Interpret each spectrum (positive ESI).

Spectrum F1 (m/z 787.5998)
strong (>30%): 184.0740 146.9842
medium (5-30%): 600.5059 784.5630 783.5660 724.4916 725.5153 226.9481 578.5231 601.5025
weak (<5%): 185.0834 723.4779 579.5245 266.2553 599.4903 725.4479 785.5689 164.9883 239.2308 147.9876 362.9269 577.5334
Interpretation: Tentative composition C44H85NO8P+. What was isolated is the M+1 isotope of that ion. Eluted at 715 s.

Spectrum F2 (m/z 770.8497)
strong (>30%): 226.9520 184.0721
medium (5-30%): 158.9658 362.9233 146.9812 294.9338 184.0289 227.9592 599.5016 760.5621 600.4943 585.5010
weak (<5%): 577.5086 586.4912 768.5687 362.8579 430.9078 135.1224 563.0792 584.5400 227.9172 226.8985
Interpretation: Reads as salt cluster ion (C11H7O18F6Na10+). Eluted at 716 s.

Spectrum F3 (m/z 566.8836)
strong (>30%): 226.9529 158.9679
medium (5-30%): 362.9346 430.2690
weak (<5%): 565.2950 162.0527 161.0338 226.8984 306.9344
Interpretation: Likely inorganic or metal-containing ion. Eluted at 720 s.

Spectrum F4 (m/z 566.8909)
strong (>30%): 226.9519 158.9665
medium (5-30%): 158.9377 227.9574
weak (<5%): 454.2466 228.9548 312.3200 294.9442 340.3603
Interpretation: Likely inorganic or metal-containing ion. Eluted at 721 s.

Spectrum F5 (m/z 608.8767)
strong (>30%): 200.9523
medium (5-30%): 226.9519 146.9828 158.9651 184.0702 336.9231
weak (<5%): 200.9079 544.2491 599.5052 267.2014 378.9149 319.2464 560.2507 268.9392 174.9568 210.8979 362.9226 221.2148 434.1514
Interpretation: Likely inorganic or metal-containing ion. Eluted at 738 s.

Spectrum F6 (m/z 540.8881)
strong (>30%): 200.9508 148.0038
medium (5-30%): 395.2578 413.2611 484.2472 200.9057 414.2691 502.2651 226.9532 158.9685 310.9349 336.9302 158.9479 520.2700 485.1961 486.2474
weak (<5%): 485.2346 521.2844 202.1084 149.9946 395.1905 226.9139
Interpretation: Likely inorganic or metal-containing ion. This scan alone may not settle the call. Eluted at 739 s.

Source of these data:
Source given for the study: animalia
Acquired on: maXis
Preparation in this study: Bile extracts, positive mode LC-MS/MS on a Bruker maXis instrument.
Method: positive mode LC-MS/MS, maXis
Material: bile
Project: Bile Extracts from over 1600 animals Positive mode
Tags: Bile Acids, Animals, Bile Salts
